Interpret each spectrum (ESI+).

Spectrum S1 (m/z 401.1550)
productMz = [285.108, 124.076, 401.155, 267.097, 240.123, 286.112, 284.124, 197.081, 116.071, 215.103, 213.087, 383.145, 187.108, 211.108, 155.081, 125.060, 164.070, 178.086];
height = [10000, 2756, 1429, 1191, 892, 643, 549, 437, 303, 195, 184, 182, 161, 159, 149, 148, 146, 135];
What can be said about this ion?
Formula candidates: C17H25N2O9+ (score 0.78, explains 95%). Top candidate: [M+H]+ of C17H24N2O9. Under C17H25N2O9+: assigned ions: 285.108 C12H17N2O6+, 267.097 C12H15N2O5+, 240.123 C12H18NO4+, 197.081 C10H13O4+, 124.076 C7H10NO+. RT 51 s.

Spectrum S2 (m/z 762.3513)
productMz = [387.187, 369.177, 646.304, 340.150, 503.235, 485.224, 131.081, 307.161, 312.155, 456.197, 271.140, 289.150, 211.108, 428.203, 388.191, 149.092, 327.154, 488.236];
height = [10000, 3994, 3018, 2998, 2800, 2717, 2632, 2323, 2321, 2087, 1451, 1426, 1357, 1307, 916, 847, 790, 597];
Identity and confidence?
Fragments with one fitting formula: 149.092 C5H13N2O3+, 131.081 C5H11N2O2+. RT 53 s.

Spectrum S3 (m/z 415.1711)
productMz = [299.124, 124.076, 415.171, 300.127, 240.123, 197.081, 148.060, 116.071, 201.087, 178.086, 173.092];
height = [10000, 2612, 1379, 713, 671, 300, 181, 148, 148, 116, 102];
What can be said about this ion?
Formula candidates: C18H27N2O9+ (score 0.65, explains 100%). Under C18H27N2O9+: assigned ions: 299.124 C13H19N2O6+, 240.123 C12H18NO4+, 124.076 C7H10NO+. RT 75 s.

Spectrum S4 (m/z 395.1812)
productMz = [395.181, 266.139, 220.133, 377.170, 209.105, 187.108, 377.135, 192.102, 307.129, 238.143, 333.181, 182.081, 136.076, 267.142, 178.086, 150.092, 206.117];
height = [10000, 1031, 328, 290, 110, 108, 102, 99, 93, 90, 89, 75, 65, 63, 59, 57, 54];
label = ["C19H27N2O7+ precursor", "C14H20NO4+", "C13H18NO2+", "C19H25N2O6+ (loss of H2O)", "C11H15NO3+•", "C8H15N2O3+", "", "C11H14NO2+", "C15H19N2O5+ (loss of C4H8O2)", "C13H20NO3+", "C18H25N2O4+ (loss of CH2O3)", "C9H12NO3+", "C8H10NO+", "", "C10H12NO2+", "C9H12NO+", "C12H16NO2+"]
Which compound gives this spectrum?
Tentative composition C19H27N2O7+. RT 78 s.
Possible structures for C19H26N2O7 [M+H]+ (probability): NC(CCC(=O)NC(CCC(=O)OCCCc1ccccc1)C(=O)O)C(=O)O, p=0.10 | not listed, p=0.90

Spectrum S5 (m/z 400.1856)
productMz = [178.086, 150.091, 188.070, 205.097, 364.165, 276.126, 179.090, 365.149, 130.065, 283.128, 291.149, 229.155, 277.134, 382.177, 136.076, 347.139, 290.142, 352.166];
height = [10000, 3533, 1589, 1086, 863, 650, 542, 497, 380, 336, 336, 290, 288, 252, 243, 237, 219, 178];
label = ["C10H12NO2+", "C9H12NO+", "C11H10NO2+", "C11H13N2O2+", "C21H22N3O3+ (loss of 2 H2O)", "", "", "C21H21N2O4+ (loss of H2O + NH3)", "", "", "", "", "", "", "", "", "", ""]
Identity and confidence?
Ion C21H26N3O5+, likely [M+H]+ of C21H25N3O5; structure open. RT 101 s.

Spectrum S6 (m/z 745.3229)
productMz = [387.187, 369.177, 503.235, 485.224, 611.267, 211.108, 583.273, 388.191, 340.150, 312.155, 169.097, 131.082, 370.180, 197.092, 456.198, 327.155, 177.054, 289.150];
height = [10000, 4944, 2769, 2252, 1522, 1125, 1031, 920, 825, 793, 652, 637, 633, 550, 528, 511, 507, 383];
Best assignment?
Formula candidates: C30H53N2O19+ (score 0.55, explains 97%). Under C30H53N2O19+: peaks explained: 611.267 C25H43N2O15+, 503.235 C20H39O14+, 485.224 C20H37O13+, 369.177 C15H29O10+, 327.155 C15H23N2O6+, 211.108 C10H15N2O3+, 197.092 C9H13N2O3+, 177.054 C10H9O3+, 169.097 C8H13N2O2+, 131.082 C5H11N2O2+. RT 105 s.

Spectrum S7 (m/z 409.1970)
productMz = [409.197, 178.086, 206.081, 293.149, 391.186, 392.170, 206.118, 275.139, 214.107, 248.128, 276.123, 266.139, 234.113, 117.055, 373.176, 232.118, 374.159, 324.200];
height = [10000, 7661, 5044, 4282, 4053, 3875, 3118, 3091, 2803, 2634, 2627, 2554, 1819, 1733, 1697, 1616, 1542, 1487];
label = ["C20H29N2O7+ precursor", "C10H12NO2+", "C11H12NO3+", "C15H21N2O4+", "C20H27N2O6+ (loss of H2O)", "C20H26NO7+ (loss of NH3)", "C12H16NO2+", "C15H19N2O3+", "C10H16NO4+", "C14H18NO3+", "C15H18NO4+", "C14H20NO4+", "C13H16NO3+", "C5H9O3+", "C20H25N2O5+ (loss of 2 H2O)", "C10H18NO5+", "C20H24NO6+ (loss of H2O + NH3)", ""]
What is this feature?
Ion C20H29N2O7+, likely [M+H]+ of C20H28N2O7; structure open. RT 116 s.

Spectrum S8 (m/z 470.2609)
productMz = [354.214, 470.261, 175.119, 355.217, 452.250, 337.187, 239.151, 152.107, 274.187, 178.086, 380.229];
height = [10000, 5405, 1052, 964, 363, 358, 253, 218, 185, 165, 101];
label = ["C16H28N5O4+", "C21H36N5O7+ precursor", "C6H15N4O2+", "", "", "", "", "", "", "", ""]
Identity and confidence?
Tentative composition C21H36N5O7+. This ion alone may not settle the call. RT 119 s.

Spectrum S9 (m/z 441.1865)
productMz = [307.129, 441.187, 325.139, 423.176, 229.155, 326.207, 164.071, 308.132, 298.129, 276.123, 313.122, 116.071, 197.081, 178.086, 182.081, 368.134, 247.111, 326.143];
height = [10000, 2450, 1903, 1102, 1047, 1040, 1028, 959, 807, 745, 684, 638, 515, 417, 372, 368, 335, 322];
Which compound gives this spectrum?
Formula candidates: C20H29N2O9+ (score 0.77, explains 90%); C21H33N2O4S2+ (score 0.16, explains 94%). Top candidate: [M+H]+ of C20H28N2O9. Under C20H29N2O9+: peaks explained: 423.176 C20H27N2O8+, 325.139 C15H21N2O6+, 307.129 C15H19N2O5+, 298.129 C14H20NO6+, 276.123 C15H18NO4+, 229.155 C11H21N2O3+, 197.081 C10H13O4+, 178.086 C10H12NO2+, 164.071 C9H10NO2+, 116.071 C5H10NO2+. Precursor loses H2O to 423.176. RT 120 s.

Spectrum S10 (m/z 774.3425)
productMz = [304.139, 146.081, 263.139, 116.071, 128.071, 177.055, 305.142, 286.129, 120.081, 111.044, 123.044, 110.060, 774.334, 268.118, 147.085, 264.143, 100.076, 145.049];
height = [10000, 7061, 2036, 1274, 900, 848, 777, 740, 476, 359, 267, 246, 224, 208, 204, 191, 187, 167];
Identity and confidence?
Fragments with one fitting formula: 146.081 C6H12NO3+, 116.071 C5H10NO2+. RT 124 s.

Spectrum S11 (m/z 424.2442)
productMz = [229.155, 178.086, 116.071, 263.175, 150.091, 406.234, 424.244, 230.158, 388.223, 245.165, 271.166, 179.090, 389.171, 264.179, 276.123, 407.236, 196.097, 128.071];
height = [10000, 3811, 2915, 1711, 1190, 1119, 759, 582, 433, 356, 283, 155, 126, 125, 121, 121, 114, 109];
label = ["C11H21N2O3+", "C10H12NO2+", "C5H10NO2+", "C15H23N2O2+", "C9H12NO+", "C21H32N3O5+ (loss of H2O)", "C21H34N3O6+ precursor", "", "C21H30N3O4+ (loss of 2 H2O)", "", "", "", "", "", "", "", "", ""]
Annotation?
Ion C21H34N3O6+, likely [M+H]+ of C21H33N3O6; structure open. RT 134 s.

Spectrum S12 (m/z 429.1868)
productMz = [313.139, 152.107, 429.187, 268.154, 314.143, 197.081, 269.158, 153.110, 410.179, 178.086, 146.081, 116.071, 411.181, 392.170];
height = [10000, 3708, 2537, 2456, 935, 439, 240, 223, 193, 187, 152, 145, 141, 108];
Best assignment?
Formula candidates: C19H29N2O9+ (score 0.57, explains 82%). Under C19H29N2O9+: peaks explained: 313.139 C14H21N2O6+, 268.154 C14H22NO4+, 197.081 C10H13O4+, 152.107 C9H14NO+. RT 144 s.

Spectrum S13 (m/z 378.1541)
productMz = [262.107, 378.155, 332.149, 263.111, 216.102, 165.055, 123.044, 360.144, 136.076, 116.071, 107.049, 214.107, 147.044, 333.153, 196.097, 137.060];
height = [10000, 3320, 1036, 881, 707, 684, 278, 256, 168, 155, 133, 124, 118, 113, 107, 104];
label = ["C14H16NO4+", "C19H24NO7+ precursor", "C18H22NO5+ (loss of CH2O2)", "", "C13H14NO2+", "C9H9O3+", "", "", "", "", "", "", "", "", "", ""]
What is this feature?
Tentative composition C19H24NO7+. RT 152 s.

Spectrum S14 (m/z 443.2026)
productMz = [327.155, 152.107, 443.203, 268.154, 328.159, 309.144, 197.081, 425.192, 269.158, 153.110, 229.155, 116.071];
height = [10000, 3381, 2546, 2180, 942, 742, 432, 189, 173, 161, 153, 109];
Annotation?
Formula candidates: C20H31N2O9+ (score 0.75, explains 93%); C21H35N2O4S2+ (score 0.12, explains 96%). Top candidate: [M+H]+ of C20H30N2O9. Under C20H31N2O9+: assigned ions: 327.155 C15H23N2O6+, 309.144 C15H21N2O5+, 268.154 C14H22NO4+, 197.081 C10H13O4+, 152.107 C9H14NO+. RT 156 s.

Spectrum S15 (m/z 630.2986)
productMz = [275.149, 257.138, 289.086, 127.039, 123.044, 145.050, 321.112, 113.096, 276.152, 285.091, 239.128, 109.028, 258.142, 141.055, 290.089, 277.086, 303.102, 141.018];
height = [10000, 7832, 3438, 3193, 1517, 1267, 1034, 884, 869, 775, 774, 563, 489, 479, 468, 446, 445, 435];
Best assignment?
Fragments with one fitting formula: 127.039 C6H7O3+, 109.028 C6H5O2+. RT 169 s.

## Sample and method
Organism: Streptomyces sp.
Mass spectrometer: Q Exactive
Study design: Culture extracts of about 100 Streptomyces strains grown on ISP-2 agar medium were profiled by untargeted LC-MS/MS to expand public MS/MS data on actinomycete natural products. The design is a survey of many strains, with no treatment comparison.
Preparation in this study: Strains grown 14 days at 28 C on solid ISP-2 in 96-deep-well plates, extracted with methanol by sonication, dried, redissolved in 50% methanol. Kinetex C18 UHPLC, Q Exactive, positive mode DDA.
Material: culture extract
Time: 14 days
Method: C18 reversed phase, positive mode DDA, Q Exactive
Medium: ISP-2 agar
Extract: methanol
Study: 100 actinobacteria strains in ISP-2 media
